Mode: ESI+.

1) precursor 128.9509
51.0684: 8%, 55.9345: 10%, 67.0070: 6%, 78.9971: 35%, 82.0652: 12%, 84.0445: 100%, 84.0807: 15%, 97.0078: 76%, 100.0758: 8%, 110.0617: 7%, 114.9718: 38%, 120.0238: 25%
No annotation. Retention 102 s. Collision energy 30.

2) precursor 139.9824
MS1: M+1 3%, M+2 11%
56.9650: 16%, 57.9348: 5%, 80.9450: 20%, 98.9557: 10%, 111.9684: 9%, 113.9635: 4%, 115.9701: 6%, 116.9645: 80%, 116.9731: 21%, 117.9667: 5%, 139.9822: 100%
Reads as inorganic or metal-containing ion. Retention 101 s. Collision energy 30.

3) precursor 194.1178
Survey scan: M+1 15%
45.0336: 4% C2H5O+, 58.0652: 27% C3H8N+, 89.0600: 4%, 135.0443: 65% C8H7O2+ (C3H9N lost), 136.0479: 4%, 142.9782: 3%, 170.9730: 4%, 188.9242: 4%, 194.1178: 100% C11H16NO2+ precursor
[M]+ of C11H16NO2; best candidate, uncertain: (4-carboxyphenyl)methyl-trimethylazanium, C[N+](C)(C)Cc1ccc(C(=O)O)cc1. Retention 101 s. Collision energy 30.
Candidates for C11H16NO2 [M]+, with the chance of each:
- (4-carboxyphenyl)methyl-trimethylazanium, C[N+](C)(C)Cc1ccc(C(=O)O)cc1 0.55
- (3-carboxyphenyl)methyl-trimethylazanium, C[N+](C)(C)Cc1cccc(C(=O)O)c1 0.06
- not listed 0.39

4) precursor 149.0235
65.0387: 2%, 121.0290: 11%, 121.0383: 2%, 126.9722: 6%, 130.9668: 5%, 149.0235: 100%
Ion formula C8H5O3+; adduct and structure open. The spectrum may be mixed. Retention 102 s. Collision energy 30.

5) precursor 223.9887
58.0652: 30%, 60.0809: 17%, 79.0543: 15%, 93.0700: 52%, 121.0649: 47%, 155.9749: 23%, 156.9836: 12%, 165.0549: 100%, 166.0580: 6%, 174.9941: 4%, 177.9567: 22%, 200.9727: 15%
Unassigned. The spectrum may be mixed. Retention 102 s. Collision energy 30.

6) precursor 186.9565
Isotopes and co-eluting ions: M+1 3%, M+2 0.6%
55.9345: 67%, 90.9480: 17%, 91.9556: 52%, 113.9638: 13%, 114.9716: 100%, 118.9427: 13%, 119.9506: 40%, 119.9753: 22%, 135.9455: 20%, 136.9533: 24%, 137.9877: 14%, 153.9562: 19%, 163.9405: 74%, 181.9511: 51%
Reads as inorganic or metal-containing ion. Retention 101 s. Collision energy 30.

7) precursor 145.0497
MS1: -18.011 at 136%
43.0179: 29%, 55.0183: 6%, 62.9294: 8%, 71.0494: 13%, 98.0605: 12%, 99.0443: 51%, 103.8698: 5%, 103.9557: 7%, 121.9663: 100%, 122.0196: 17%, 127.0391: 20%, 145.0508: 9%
Ion formula C6H9O4+; adduct and structure open. Some main peaks are unassigned, so the spectrum may be mixed. Retention 101 s. Collision energy 30.

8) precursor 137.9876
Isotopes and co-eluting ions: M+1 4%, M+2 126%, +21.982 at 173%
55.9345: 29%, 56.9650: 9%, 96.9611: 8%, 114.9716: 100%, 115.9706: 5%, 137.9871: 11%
Reads as inorganic or metal-containing ion. Retention 102 s. Collision energy 30.

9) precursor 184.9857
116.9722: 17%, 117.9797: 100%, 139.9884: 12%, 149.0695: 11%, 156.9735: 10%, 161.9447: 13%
Reads as inorganic or metal-containing ion. The spectrum may be mixed. Retention 101 s. Collision energy 30.

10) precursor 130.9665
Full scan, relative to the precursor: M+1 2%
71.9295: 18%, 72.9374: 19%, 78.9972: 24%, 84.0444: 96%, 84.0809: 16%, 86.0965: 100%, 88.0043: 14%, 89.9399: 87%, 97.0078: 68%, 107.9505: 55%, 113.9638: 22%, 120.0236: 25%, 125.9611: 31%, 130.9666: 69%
No annotation. Retention 100 s. Collision energy 30.

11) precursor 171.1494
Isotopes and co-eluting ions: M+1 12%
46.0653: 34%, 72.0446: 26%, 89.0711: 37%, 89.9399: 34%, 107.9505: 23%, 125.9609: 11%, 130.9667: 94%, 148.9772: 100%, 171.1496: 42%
Best ion formula, uncertain: C9H19N2O+. Some main peaks are unassigned, so the spectrum may be mixed. Retention 102 s. Collision energy 30.

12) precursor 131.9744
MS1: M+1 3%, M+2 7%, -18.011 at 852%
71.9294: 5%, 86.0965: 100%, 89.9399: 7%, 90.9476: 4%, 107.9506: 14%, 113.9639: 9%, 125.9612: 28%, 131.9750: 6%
Reads as iron adduct ion (FeC2H6NO2+). A better scan would help confirm this. Retention 102 s. Collision energy 30.

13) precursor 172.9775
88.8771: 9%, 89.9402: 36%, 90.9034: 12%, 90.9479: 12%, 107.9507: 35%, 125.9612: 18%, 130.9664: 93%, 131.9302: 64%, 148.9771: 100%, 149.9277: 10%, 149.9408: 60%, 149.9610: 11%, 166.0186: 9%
Reads as inorganic or metal-containing ion. The spectrum may be mixed. Retention 100 s. Collision energy 30.

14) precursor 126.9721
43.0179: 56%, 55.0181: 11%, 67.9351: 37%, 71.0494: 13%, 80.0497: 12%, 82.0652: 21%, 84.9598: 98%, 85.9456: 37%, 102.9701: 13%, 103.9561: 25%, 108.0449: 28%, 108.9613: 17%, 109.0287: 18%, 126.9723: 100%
Reads as inorganic or metal-containing ion. A better scan would help confirm this. The spectrum may be mixed. Retention 102 s. Collision energy 30.

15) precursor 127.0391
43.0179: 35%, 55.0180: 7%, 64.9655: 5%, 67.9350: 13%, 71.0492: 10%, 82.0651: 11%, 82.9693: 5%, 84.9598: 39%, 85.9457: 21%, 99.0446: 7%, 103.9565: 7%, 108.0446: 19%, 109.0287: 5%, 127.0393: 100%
Ion formula C6H7O3+; adduct and structure open. The spectrum may be mixed. Retention 101 s. Collision energy 30.

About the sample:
Sample origin: Staphylococcus xylosus
Mass spectrometer: Thermo Orbitrap Exploris 120
Sample metadata: material: sterilized milk culture; group: psychrophile; method: positive ion mode; treatment: psychrophilic isolate inoculated, 6.5 C for 10 days; strain: isolate E63; chromatography: Reversed phase; ACQUITY UPLC HSS T3 (150 x 2.1mm,1.8um)
Project: Community structure and metabolite profiles of psychrophiles and thermophiles in bovine raw milk from arid inland areas
